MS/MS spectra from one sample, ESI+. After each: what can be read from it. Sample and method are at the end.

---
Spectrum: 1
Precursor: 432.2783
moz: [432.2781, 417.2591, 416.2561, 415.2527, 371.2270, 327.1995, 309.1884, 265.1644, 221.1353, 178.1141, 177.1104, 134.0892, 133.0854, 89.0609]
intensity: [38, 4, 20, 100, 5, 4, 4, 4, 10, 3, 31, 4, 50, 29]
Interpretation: Assigned ions: 415.2527 C18H39O10+, 177.1104 C8H17O4+, 133.0854 C6H13O3+. Likely Nonaethylene glycol, OCCOCCOCCOCCOCCOCCOCCOCCOCCO (C18H38O10, [M+NH4]+). Class: Organooxygen compounds. RT 27 s.
Possible structures for C18H38O10 [M+NH4]+ (probability): Nonaethylene glycol, OCCOCCOCCOCCOCCOCCOCCOCCOCCO: 87% | other: 13%

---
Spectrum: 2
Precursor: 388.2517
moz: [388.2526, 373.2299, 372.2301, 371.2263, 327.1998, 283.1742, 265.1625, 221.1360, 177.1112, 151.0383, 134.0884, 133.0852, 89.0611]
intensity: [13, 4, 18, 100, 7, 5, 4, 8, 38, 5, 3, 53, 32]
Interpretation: Likely Octaethylene glycol, OCCOCCOCCOCCOCCOCCOCCOCCO (C16H34O9, [M+NH4]+). Class: Organooxygen compounds. RT 27 s.
Possible structures for C16H34O9 [M+NH4]+ (probability): Octaethylene glycol, OCCOCCOCCOCCOCCOCCOCCOCCO: 90% | other: 10%

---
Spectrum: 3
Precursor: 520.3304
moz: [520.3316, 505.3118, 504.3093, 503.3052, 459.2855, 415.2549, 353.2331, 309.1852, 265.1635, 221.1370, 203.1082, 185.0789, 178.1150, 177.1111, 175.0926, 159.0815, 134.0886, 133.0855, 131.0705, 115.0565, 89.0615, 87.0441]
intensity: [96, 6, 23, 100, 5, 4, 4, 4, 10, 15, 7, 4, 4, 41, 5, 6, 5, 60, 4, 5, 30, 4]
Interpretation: Assigned ions: 503.3052 C22H47O12+, 177.1111 C8H17O4+, 133.0855 C6H13O3+. Likely undecaethylene glycol, OCCOCCOCCOCCOCCOCCOCCOCCOCCOCCOCCO (C22H46O12, [M+NH4]+). Class: Organooxygen compounds. RT 29 s.
Possible structures for C22H46O12 [M+NH4]+ (probability): undecaethylene glycol, OCCOCCOCCOCCOCCOCCOCCOCCOCCOCCOCCO: 85% | other: 15%

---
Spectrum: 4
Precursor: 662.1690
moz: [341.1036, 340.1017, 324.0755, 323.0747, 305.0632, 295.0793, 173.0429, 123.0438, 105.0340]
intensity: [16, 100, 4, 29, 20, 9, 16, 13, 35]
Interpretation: Tentative formulas, best first: C30H32NO16+, score 0.25. RT 34 s.

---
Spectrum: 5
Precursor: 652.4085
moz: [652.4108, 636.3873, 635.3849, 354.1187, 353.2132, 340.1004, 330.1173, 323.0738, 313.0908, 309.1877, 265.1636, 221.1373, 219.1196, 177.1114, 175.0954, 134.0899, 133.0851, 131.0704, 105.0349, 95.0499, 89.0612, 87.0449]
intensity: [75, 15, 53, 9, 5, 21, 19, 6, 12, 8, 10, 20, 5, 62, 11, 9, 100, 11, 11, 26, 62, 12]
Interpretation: Fragment formulas: 177.1114 C8H17O4+, 133.0851 C6H13O3+. Likely HO-PEG14-OH, OCCOCCOCCOCCOCCOCCOCCOCCOCCOCCOCCOCCOCCOCCO (C28H58O15, [M+NH4]+). Class: Organooxygen compounds. RT 34 s.
Possible structures for C28H58O15 [M+NH4]+ (probability): HO-PEG14-OH, OCCOCCOCCOCCOCCOCCOCCOCCOCCOCCOCCOCCOCCOCCO: 83% | other: 17%

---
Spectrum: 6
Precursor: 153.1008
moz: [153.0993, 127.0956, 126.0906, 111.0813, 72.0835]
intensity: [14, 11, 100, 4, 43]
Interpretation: Best ion formula, uncertain: C8H13N2O+. Possibly formed in the source. RT 36 s.

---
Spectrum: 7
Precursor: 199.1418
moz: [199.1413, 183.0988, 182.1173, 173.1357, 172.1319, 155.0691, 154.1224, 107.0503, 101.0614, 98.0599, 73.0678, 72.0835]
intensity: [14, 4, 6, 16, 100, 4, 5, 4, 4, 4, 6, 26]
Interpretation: Best ion formula, uncertain: C10H19N2O2+. A better scan would help confirm this. RT 40 s.

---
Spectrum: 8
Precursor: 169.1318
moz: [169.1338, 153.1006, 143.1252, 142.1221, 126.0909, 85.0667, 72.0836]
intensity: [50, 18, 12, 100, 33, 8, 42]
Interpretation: C9H17N2O+; most likely C9H16N2O as [M+H]+. No structure assigned. RT 43 s.

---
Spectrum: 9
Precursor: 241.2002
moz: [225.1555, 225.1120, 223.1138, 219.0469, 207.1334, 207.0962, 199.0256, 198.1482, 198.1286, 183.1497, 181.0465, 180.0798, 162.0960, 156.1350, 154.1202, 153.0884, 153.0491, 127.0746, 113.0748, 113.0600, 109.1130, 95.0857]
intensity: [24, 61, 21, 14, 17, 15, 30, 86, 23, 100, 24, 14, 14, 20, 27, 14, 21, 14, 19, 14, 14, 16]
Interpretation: Best ion formula, uncertain: C12H25N4O+. Another ion of the same compound would help confirm this. Some main peaks are unassigned, so the spectrum may be mixed. RT 49 s.

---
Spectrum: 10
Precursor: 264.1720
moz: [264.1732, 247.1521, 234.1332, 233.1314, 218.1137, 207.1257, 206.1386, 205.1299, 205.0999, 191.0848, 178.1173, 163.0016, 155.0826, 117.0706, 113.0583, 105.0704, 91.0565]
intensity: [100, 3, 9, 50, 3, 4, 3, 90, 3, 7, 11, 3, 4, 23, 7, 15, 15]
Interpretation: Best ion formula, uncertain: C19H22N+. A better scan would help confirm this. RT 52 s.

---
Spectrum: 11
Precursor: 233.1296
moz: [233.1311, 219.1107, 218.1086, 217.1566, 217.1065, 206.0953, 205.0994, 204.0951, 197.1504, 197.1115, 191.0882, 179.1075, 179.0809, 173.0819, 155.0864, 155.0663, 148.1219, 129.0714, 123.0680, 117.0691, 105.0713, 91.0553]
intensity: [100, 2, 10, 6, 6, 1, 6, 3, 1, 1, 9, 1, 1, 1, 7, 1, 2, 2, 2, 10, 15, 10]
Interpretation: Best ion formula, uncertain: C18H17+. Possibly formed in the source. RT 54 s.

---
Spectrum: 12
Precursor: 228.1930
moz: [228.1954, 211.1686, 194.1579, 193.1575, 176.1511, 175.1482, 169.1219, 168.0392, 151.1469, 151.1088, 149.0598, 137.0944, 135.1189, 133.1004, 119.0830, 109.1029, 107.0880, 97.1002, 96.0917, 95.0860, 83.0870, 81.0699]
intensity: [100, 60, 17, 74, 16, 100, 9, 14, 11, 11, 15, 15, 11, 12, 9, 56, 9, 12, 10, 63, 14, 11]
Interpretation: Assigned ions: 193.1575 C13H21O+, 175.1482 C13H19+. C13H26NO2+; most likely C13H22O2 as [M+NH4]+. No structure assigned. RT 61 s.

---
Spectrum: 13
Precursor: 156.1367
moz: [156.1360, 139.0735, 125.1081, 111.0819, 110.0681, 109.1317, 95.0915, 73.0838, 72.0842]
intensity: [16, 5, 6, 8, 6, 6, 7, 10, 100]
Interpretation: Best ion formula, uncertain: C9H18NO+. Some main peaks are unassigned, so the spectrum may be mixed. RT 64 s.

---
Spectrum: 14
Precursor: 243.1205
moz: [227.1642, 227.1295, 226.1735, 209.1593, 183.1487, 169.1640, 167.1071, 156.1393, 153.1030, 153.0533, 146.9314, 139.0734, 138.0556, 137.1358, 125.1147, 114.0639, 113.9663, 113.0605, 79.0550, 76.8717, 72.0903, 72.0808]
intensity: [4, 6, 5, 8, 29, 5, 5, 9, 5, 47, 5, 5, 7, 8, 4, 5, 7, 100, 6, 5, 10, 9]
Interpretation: Tentative formulas, best first: C12H19O5+, score 0.10. Low-mass fragments fit 79.0550 C6H7+, 72.0808 C4H10N+. RT 76 s.

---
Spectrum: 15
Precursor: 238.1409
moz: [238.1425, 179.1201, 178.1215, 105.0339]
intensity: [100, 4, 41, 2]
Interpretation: Best ion formula, uncertain: C13H20NO3+. A better scan would help confirm this. RT 77 s.

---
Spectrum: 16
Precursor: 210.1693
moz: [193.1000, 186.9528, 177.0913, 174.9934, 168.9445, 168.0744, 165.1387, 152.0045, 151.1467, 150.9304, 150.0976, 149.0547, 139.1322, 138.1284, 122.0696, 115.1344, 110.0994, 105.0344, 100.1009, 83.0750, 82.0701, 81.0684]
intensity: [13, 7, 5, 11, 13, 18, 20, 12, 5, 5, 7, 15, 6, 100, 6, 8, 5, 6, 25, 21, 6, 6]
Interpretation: Unknown. RT 79 s.

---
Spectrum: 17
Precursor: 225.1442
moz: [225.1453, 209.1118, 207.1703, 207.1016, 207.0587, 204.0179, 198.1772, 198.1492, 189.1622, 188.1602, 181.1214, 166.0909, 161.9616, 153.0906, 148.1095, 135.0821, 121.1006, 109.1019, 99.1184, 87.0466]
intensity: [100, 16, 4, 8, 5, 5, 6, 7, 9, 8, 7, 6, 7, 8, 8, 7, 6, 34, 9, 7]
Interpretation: Low-mass fragments fit 109.1019 C8H13+, 99.1184 C7H15+. RT 101 s.

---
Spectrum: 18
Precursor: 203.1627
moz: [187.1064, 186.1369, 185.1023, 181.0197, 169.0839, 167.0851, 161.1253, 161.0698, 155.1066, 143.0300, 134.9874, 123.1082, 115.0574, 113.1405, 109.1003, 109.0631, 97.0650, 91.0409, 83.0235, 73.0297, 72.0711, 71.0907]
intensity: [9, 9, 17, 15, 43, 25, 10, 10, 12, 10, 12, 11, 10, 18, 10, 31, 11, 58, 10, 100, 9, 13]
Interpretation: No confident match or formula. RT 102 s.

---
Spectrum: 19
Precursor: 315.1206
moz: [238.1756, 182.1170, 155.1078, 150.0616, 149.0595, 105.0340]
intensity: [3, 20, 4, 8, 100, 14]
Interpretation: Best ion formula, uncertain: C18H19O5+. A better scan would help confirm this. RT 128 s.

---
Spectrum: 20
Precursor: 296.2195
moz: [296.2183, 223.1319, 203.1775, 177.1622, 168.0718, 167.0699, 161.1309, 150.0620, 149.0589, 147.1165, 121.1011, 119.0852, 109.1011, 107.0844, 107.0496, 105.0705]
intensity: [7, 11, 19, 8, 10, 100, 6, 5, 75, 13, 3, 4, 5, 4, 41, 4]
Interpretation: Assigned ions: 223.1319 C13H19O3+, 203.1775 C15H23+, 167.0699 C9H11O3+, 149.0589 C9H9O2+, 147.1165 C11H15+, 107.0496 C7H7O+. Best ion formula, uncertain: C17H30NO3+. RT 139 s.

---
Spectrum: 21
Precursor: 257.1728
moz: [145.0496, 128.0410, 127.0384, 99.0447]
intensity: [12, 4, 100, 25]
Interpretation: Fragments: 145.0496 C6H9O4+, 127.0384 C6H7O3+, 99.0447 C5H7O2+. Best ion formula, uncertain: C14H25O4+. RT 156 s.

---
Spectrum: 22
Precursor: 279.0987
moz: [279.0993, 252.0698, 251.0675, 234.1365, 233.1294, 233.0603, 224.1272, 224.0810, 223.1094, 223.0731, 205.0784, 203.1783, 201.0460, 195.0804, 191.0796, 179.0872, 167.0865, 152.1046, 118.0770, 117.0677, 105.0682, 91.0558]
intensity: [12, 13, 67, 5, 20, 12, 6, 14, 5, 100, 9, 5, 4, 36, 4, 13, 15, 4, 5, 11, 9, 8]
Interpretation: Reads as calcium adduct ion (CaC9H21NO6+). RT 187 s.

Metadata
Source given for the study: eudicotyledons
Instrument: Maxis II q-TOF
Preparation in this study: Plant extracts analysed on a Maxis II q-TOF with MS2 acquisition; solvent blanks and pooled QC injections interspersed.
Material: main branch
Title: Various plant parts
